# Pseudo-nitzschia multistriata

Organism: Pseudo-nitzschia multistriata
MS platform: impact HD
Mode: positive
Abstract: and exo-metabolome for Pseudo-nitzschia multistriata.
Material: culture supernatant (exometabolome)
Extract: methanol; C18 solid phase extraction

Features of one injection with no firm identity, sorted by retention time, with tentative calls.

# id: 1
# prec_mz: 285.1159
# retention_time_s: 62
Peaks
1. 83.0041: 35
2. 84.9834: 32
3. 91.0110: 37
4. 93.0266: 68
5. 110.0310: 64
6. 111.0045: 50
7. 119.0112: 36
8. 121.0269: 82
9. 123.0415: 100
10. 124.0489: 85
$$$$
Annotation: Formula: undetermined. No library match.

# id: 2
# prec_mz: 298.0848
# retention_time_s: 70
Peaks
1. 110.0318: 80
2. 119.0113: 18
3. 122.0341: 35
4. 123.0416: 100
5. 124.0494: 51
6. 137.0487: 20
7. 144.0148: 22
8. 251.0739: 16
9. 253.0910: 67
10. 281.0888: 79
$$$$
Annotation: Formula: undetermined. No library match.

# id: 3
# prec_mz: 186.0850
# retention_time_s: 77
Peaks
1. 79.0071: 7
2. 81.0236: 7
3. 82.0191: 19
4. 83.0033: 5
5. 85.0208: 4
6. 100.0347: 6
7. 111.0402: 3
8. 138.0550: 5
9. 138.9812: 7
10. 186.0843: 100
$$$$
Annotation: Formula: undetermined. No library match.
